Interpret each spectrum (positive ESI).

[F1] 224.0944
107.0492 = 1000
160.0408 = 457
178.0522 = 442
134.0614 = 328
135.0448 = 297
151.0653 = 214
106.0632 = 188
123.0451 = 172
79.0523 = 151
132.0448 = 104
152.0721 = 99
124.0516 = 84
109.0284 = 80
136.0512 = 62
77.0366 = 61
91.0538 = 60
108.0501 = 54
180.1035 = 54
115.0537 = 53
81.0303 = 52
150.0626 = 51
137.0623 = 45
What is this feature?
Mass differences fit C2H6O to 178.0522. By mass alone: 152.0721 C8H10NO2+, 123.0451 C7H7O2+. tR 170 s.

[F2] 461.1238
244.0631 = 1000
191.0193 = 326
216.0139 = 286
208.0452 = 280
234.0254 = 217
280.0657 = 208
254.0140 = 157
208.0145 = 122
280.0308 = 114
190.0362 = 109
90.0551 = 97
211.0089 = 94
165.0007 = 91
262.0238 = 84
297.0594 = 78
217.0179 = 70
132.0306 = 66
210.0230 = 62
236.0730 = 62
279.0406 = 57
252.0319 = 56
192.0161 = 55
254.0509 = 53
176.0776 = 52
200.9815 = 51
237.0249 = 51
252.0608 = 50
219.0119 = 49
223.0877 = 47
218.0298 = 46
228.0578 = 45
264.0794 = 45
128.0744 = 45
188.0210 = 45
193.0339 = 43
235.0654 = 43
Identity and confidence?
Formula candidates: C18H25N2O10S+, score 0.11. By mass alone: 90.0551 C3H8NO2+. tR 193 s.

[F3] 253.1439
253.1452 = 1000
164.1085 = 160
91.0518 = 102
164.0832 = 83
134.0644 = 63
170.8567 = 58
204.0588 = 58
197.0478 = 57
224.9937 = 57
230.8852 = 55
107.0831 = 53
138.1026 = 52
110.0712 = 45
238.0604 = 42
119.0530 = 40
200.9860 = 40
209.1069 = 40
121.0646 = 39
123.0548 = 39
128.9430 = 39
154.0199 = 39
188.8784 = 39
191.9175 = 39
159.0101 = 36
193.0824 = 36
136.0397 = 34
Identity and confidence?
By mass alone: 138.1026 C7H12N3+, 110.0712 C5H8N3+. tR 191 s.

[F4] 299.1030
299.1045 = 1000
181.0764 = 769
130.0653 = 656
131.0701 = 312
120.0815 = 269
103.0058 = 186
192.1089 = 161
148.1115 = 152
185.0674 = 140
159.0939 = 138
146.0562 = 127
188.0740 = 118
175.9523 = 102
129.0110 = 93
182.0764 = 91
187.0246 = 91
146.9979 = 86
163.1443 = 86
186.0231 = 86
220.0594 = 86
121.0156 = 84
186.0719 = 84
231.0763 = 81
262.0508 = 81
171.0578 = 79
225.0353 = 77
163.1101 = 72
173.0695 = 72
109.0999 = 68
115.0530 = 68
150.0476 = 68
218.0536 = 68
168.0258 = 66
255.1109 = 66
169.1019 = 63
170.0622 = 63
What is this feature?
By mass alone: 169.1019 C13H13+, 163.1443 C7H19N2O2+, 130.0653 C9H8N+, 120.0815 C8H10N+. tR 237 s.

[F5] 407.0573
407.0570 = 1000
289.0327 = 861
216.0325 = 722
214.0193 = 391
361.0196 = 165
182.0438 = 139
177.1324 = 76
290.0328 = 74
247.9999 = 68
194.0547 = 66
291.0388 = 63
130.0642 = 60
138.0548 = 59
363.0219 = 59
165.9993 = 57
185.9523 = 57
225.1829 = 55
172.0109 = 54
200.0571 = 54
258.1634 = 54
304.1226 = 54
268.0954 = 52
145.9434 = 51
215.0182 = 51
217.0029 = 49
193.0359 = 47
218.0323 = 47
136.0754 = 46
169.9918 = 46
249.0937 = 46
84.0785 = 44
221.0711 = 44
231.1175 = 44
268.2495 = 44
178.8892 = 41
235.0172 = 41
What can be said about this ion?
Formula candidates: C14H19N2O8S2+, score 0.15. tR 199 s.

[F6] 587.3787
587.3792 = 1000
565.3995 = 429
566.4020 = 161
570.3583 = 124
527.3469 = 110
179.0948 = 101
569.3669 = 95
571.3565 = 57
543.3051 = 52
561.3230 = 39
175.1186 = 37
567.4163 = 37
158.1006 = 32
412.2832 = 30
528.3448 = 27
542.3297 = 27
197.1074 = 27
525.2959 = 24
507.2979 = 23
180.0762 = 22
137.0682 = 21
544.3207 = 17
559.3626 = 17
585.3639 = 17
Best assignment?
C30H52N4NaO6+; most likely C30H52N4O6 as [M+Na]+. No structure assigned. tR 209 s.

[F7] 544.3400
156.0781 = 1000 "C6H10N3O2+"
110.0723 = 654 "C5H8N3+"
544.3434 = 456 "C30H46N3O6+ precursor"
157.0831 = 247
508.3102 = 153
238.1198 = 133 "C11H16N3O3+"
527.3334 = 117
490.3109 = 114 "C30H40N3O3+ loss of 3 H2O"
321.1024 = 108
299.1302 = 103 "C18H19O4+"
462.3102 = 103 "C26H42N2O5+•"
120.0789 = 101
526.3184 = 97
335.2397 = 96 "C24H31O+"
463.3140 = 88
491.3286 = 83
133.1032 = 74
289.9894 = 74
158.0188 = 72
209.1367 = 72
249.0850 = 70
112.0920 = 68
228.9843 = 67
225.1693 = 63
240.1935 = 61
263.1116 = 61
334.1023 = 61
491.2944 = 61 "C30H39N2O4+ loss of 2 H2O + NH3"
156.0558 = 59 "C9H6N3+"
302.9571 = 58
307.2470 = 58
312.1900 = 58
436.2582 = 58
175.1237 = 56 "C11H15N2+"
305.0737 = 56
431.2122 = 54
Identity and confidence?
Best ion formula, uncertain: C30H46N3O6+. tR 190 s.

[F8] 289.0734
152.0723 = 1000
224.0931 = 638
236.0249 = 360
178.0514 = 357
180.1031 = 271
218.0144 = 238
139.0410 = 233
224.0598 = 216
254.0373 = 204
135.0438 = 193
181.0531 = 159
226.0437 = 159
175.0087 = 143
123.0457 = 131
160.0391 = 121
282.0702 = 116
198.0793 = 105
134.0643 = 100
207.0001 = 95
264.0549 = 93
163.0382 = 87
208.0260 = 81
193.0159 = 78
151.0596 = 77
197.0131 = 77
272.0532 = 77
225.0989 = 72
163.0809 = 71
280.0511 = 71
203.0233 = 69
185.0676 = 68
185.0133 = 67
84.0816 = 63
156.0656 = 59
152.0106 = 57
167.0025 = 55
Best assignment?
Mass differences fit H2O + NH3 to 254.0373. By mass alone: 152.0723 C8H10NO2+, 123.0457 C7H7O2+, 84.0816 C5H10N+. tR 172 s.

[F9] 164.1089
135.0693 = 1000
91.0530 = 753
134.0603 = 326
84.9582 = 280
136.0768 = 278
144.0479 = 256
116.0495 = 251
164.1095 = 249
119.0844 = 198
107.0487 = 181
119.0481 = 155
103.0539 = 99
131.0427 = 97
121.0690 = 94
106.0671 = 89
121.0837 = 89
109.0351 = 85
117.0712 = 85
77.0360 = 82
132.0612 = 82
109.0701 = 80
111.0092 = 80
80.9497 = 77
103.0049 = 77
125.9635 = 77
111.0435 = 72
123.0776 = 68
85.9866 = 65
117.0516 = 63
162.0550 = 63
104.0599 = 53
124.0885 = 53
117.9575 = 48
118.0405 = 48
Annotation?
By mass alone: 136.0768 C8H10NO+, 117.0712 C9H9+. tR 186 s.

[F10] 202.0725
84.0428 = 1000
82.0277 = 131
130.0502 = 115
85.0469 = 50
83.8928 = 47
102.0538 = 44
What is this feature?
By mass alone: 130.0502 C5H8NO3+. tR 155 s.

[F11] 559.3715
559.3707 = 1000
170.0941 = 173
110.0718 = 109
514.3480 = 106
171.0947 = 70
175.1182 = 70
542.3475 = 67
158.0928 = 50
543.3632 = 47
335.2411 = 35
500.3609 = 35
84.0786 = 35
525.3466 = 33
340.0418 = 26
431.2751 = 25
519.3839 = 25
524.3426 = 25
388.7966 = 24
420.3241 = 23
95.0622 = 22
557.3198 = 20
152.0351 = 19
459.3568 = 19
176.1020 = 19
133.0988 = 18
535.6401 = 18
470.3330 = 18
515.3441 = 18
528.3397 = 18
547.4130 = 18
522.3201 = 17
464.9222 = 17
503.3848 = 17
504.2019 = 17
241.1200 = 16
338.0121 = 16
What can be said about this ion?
Mass differences fit NH3 to 542.3475. By mass alone: 158.0928 C6H12N3O2+. tR 217 s.

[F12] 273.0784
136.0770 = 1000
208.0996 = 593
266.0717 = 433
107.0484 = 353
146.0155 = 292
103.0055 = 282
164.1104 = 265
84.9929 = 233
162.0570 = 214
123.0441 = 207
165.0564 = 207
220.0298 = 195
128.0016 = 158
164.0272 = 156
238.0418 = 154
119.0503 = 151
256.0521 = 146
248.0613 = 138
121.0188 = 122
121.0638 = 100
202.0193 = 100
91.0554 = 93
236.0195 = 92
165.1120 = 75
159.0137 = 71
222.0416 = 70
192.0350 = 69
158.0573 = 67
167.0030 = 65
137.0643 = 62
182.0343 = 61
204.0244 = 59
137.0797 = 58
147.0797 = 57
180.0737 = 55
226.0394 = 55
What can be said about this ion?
Mass differences fit NH3 to 256.0521, H2O + NH3 to 238.0418. By mass alone: 91.0554 C7H7+. tR 185 s.

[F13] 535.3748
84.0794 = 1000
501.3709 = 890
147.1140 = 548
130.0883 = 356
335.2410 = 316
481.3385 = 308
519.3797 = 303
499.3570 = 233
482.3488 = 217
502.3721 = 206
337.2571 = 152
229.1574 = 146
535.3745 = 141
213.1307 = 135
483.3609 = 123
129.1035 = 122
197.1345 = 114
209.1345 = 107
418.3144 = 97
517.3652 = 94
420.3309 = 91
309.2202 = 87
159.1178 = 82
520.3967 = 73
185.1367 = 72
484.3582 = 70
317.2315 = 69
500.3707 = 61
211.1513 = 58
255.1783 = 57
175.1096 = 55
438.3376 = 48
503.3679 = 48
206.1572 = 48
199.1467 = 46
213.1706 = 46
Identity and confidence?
The ion is C30H51N2O6+. tR 214 s.

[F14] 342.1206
178.0524 = 1000
224.0937 = 804 "C11H14NO4+"
152.0716 = 498 "C8H10NO2+"
135.0452 = 375 "C8H7O2+"
134.0603 = 333 "C8H8NO+"
107.0475 = 248
163.0757 = 190 "C10H11O2+"
180.1036 = 187 "C10H14NO2+"
160.0396 = 174 "C9H6NO2+"
151.0668 = 137
161.0426 = 137
177.0469 = 132
206.0826 = 129 "C11H12NO3+"
224.0563 = 124 "C10H10NO5+"
252.1225 = 118
296.1136 = 118 "C14H18NO6+ loss of CH2O2"
132.0407 = 97
153.0761 = 94
196.0605 = 83 "C9H10NO4+"
225.0918 = 74
162.0953 = 69
91.0515 = 68
235.0858 = 68
254.0588 = 66
202.0241 = 64
195.1288 = 61
137.0663 = 60
140.8936 = 58
181.1067 = 58
164.0424 = 57
179.0556 = 57
145.1015 = 55 "C11H13+"
215.0884 = 55
308.3036 = 55
106.0615 = 53
136.0617 = 53 "C4H10NO4+"
Which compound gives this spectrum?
C15H20NO8+; most likely C15H19NO8 as [M+H]+. No structure assigned. tR 219 s.

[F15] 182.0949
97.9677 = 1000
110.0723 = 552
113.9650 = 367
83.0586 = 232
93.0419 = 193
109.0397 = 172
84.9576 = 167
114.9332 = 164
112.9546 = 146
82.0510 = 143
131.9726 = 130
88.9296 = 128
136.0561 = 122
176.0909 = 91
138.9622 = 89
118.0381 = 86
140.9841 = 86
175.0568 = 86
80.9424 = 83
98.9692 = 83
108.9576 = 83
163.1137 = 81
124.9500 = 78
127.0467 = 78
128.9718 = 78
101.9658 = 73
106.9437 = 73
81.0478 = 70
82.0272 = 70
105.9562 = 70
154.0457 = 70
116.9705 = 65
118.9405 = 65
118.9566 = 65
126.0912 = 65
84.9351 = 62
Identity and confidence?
Unassigned. tR 76 s.

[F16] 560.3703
560.3699 = 1000 "C31H50N3O6+ precursor"
170.0942 = 768 "C7H12N3O2+"
175.1198 = 344
158.0940 = 342 "C6H12N3O2+"
110.0724 = 301 "C5H8N3+"
524.3490 = 242 "C31H46N3O4+ loss of 2 H2O"
542.3590 = 157 "C31H48N3O5+ loss of H2O"
159.0783 = 90 "C6H11N2O3+"
171.0960 = 84
337.2578 = 71
528.3474 = 66 "C30H46N3O5+ loss of CH4O"
488.3418 = 65 "C29H46NO5+ loss of C2H4N2O"
112.0870 = 60 "C5H10N3+"
115.0859 = 59
526.3587 = 58
482.3407 = 56 "C29H44N3O3+ loss of C2H6O3"
512.3497 = 55 "C30H46N3O4+ loss of CH4O2"
506.3439 = 54 "C31H44N3O3+ loss of 3 H2O"
169.1040 = 50
543.3585 = 50
500.3430 = 48 "C30H46NO5+ loss of CH4N2O"
138.0665 = 44 "C6H8N3O+"
235.1063 = 43
426.4016 = 43
510.3244 = 43
335.2413 = 42
525.3599 = 41
227.1907 = 40
291.2517 = 40
320.1665 = 38
346.1178 = 37
116.0717 = 36 "C5H10NO2+"
161.1325 = 36 "C12H17+"
201.1609 = 36 "C10H21N2O2+"
493.3336 = 36
95.0850 = 35
What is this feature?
C31H50N3O6+; most likely C31H49N3O6 as [M+H]+. No structure assigned. Likely class: Steroids and steroid derivatives. A better scan would help confirm this. tR 219 s.
Chance of each structure for C31H49N3O6 [M+H]+: 13% COC(=O)C(Cc1cnc[nH]1)NC(=O)CCC(C)C1CCC2C3C(O)C(O)C4CC(O)CCC4(C)C3CCC12C (in silico); 5% CC(CCC(=O)O)C1CCC2C3C(O)CC4CC(NC(Cc5cncn5C)C(=O)O)CCC4(C)C3CC(O)C12C; 4% COC(=O)C(Cc1cnc[nH]1)NC(=O)CCC(C)C1CCC2C3C(O)CC4CC(O)CCC4(C)C3CC(O)C12C (in silico); 78% something else

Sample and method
MS platform: maXis
Sample metadata: method: maXis Q-ToF LC-MS/MS; material: synthetic conjugated bile acid mixture (bile acids CA, CDCA, DCA, HDCA, UDCA, muricholic acids with amino acids); run type: standard
Data set: Synthetic Conjugated Bile Acid Mixtures qtof
Keywords: bile acids, synthesis, standards
Repository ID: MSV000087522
